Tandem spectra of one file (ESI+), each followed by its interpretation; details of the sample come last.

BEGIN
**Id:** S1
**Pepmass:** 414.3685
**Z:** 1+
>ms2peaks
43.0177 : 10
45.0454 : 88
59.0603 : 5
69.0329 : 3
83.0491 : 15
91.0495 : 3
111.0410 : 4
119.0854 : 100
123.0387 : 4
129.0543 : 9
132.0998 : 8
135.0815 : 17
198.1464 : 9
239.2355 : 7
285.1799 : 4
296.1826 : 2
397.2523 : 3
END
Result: Candidate ion formulas, none certain: C23H48N3O3+, score 0.54. Top candidate: [M+H]+ of C23H47N3O3. Under C23H48N3O3+: fragment formulas: 239.2355 C16H31O+, 129.0543 C6H9O3+, 119.0854 C9H11+, 83.0491 C5H7O+, 59.0603 C2H7N2+, 43.0177 C2H3O+. RT = 5.7 min

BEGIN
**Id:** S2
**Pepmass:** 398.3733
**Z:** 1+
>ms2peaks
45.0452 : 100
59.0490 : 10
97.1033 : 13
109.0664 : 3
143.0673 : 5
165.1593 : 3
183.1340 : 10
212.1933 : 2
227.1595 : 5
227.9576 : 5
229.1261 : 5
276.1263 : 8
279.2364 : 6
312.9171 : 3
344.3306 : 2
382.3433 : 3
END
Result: Small ions: 59.0490 C3H7O+. Candidate ion formulas, none certain: C23H48N3O2+, score 0.12. RT = 5.7 min

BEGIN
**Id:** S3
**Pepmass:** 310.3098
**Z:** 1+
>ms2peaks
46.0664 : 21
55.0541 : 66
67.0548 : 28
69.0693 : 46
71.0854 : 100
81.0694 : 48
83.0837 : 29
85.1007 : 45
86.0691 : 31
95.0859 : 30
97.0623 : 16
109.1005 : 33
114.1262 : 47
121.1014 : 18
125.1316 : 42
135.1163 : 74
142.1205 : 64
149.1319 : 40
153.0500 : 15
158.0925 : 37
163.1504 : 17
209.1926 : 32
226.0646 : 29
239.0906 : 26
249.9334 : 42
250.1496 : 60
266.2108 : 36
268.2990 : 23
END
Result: A weak lead: FA 20:1 amide, C20H39NO, [M+H]+. RT = 6.3 min.
Peak formulas, by exact mass: 268.2990: C18H38N+ loss of C2H2O; 149.1319: C11H17+; 135.1163: C10H15+; 125.1316: C9H17+; 121.1014: C9H13+; 109.1005: C8H13+; 95.0859: C7H11+; 85.1007: C6H13+; 81.0694: C6H9+; 71.0854: C5H11+; 69.0693: C5H9+; 67.0548: C5H7+; 55.0541: C4H7+

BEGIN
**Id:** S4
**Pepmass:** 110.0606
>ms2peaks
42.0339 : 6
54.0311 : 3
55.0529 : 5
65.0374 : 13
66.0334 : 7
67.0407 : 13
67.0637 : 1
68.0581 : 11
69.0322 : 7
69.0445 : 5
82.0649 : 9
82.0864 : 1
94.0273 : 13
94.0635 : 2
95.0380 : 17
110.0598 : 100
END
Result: The ion is C6H8NO+. This scan alone may not settle the call. RT = 6.7 min

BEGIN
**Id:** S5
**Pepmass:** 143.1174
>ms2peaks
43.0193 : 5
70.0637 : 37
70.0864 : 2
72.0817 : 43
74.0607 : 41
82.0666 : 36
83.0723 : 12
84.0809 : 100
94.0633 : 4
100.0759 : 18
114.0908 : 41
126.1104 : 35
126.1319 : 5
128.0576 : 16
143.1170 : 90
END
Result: C7H15N2O+; most likely C7H14N2O as [M+H]+. No structure assigned. RT = 6.9 min.
Peak formulas, by exact mass: 143.1170: precursor; 114.0908: C6H12NO+ loss of CH3N; 100.0759: C5H10NO+ loss of C2H5N; 84.0809: C5H10N+ loss of C2H5NO; 74.0607: C3H8NO+ loss of C4H7N

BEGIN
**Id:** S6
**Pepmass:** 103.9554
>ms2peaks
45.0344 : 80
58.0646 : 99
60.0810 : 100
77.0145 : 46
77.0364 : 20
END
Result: No confident match or formula. RT = 7.4 min

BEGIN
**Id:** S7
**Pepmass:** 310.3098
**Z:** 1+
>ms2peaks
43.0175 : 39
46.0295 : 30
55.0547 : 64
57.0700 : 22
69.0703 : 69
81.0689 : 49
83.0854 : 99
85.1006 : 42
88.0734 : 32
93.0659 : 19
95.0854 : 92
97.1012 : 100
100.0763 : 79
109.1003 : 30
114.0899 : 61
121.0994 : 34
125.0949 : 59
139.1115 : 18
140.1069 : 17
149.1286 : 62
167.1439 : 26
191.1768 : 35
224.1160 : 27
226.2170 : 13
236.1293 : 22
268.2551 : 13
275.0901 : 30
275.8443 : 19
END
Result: Ion formula probably C20H40NO+. RT = 7.6 min.
Peak formulas, by exact mass: 226.2170: C14H28NO+ loss of C6H12; 140.1069: C8H14NO+; 139.1115: C9H15O+; 125.0949: C8H13O+; 109.1003: C8H13+; 100.0763: C5H10NO+; 97.1012: C7H13+; 95.0854: C7H11+; 85.1006: C6H13+; 83.0854: C6H11+; 81.0689: C6H9+; 69.0703: C5H9+; 57.0700: C4H9+; 55.0547: C4H7+; 46.0295: CH4NO+; 43.0175: C2H3O+

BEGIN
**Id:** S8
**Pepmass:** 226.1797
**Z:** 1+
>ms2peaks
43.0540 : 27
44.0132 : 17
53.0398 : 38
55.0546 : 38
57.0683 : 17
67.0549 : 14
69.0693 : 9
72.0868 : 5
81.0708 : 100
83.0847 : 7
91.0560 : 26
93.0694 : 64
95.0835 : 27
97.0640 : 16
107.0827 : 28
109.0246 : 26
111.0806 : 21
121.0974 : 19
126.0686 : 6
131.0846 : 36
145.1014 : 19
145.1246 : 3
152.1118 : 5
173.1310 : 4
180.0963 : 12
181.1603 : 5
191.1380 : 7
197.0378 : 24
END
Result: The ion is C13H24NO2+. This scan alone may not settle the call. RT = 7.7 min

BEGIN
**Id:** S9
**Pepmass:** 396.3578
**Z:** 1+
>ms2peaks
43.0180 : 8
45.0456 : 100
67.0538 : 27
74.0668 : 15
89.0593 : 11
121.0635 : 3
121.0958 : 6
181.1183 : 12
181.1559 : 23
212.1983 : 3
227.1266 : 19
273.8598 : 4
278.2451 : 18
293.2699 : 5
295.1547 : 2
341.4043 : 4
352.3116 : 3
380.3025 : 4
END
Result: Small ions: 89.0593 C4H9O2+, 67.0538 C5H7+, 43.0180 C2H3O+. Candidate ion formulas, none certain: C23H46N3O2+, score 0.22. RT = 7.8 min

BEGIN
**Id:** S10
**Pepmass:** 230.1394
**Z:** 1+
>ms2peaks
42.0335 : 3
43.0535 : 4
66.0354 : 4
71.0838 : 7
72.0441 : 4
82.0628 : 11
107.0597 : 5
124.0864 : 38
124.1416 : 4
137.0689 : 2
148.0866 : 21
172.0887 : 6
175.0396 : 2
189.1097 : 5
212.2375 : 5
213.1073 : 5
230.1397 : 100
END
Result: Ion formula probably C12H16N5+. The call may need more than this one scan. RT = 7.8 min.
Peak formulas, by exact mass: 230.1397: precursor; 148.0866: C8H10N3+ loss of C4H6N2; 124.0864: C6H10N3+; 107.0597: C6H7N2+; 43.0535: C3H7+; 42.0335: C2H4N+

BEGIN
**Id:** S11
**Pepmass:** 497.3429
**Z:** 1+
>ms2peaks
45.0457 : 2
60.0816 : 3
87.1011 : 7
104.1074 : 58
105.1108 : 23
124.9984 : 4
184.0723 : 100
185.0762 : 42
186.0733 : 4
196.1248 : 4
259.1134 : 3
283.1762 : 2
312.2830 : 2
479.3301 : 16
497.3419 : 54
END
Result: The ion is C24H51NO7P+. Likely class: Glycerophospholipids. The selected precursor is its M+1 isotope peak. RT = 8.5 min

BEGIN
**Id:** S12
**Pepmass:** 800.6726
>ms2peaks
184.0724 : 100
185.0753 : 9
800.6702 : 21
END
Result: Probably SM 41:2;O2, C46H91N2O6P, as [M+H]+. The selected precursor is its M+1 isotope peak. RT = 8.7 min

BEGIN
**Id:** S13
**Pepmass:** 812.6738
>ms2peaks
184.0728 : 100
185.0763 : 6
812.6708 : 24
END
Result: Lipid SM 42:3;O2 (C47H91N2O6P, [M+H]+); chains and positions are not fixed. The selected precursor is its M+1 isotope peak. RT = 8.7 min

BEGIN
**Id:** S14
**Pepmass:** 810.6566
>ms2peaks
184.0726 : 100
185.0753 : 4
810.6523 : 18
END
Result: Probably SM 42:4;O2, C47H89N2O6P, as [M+H]+. The selected precursor is its M+1 isotope peak. RT = 8.9 min

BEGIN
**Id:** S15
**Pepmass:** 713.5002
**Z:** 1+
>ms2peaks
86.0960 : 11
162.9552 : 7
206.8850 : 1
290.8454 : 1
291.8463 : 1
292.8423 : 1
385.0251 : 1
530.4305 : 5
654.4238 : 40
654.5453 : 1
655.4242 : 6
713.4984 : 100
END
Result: Mass differences fit C3H9N to 654.4238. Small ions: 86.0960 C5H12N+. Often a marker: 86.0960 (leucine or isoleucine immonium); isomers are possible. RT = 10.0 min

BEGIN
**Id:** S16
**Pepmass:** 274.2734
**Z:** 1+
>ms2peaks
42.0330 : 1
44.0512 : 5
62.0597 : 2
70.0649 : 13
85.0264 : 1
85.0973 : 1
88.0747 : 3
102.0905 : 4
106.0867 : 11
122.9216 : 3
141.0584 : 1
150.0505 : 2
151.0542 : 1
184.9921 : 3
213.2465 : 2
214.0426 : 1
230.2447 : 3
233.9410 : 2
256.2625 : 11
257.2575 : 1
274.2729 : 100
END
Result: C16H36NO2+; most likely C16H35NO2 as [M+H]+. No structure assigned. RT = 10.4 min.
Chance of each structure: Lauryldiethanolamine, CCCCCCCCCCCCN(CCO)CCO as [M+H]+ (0.23); Palmitic acid, CCCCCCCCCCCCCCCC(=O)O as [M+NH4]+ (0.08); not listed (0.69)
Peak formulas, by exact mass: 274.2729: precursor; 256.2625: C16H34NO+ loss of H2O; 106.0867: C4H12NO2+; 102.0905: C5H12NO+; 88.0747: C4H10NO+; 70.0649: C4H8N+; 62.0597: C2H8NO+; 42.0330: C2H4N+

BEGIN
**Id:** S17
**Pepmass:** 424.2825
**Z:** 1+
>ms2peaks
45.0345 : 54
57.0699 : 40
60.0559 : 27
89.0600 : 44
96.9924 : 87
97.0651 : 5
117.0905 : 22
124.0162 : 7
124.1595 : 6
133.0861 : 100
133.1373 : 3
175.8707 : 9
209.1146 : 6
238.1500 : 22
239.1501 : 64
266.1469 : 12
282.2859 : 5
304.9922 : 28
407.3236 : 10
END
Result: Small ions: 133.0861 C6H13O3+, 97.0651 C6H9O+, 89.0600 C4H9O2+, 57.0699 C4H9+. Often a marker: 133.0861 (polyethylene glycol unit), 89.0600 (polyethylene glycol unit); isomers are possible. RT = 10.6 min

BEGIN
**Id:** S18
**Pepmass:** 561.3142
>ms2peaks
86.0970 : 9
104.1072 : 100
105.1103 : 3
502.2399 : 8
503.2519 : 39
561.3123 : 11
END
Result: Ion formula probably C26H52KNO7P+. The selected precursor is its M+1 isotope peak. RT = 11.0 min

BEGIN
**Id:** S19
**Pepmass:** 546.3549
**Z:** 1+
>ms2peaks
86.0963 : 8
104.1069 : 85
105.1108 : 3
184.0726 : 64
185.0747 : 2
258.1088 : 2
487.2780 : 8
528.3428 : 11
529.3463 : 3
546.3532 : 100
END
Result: Ion formula probably C26H54NNaO7P+. Likely class: Glycerophospholipids. RT = 11.1 min.
Peak formulas, by exact mass: 546.3532: precursor; 528.3428: C26H52NNaO6P+ loss of H2O; 487.2780: C23H45NaO7P+ loss of C3H9N; 104.1069: C5H14NO+; 86.0963: C5H12N+

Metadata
Organism or sample type: Homo sapiens
Acquired on: 6545 Q-TOF LC/MS
Sample: dose: 2 uL injection
Study: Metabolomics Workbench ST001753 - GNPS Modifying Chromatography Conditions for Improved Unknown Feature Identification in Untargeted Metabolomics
Keywords: GNPS
Accession: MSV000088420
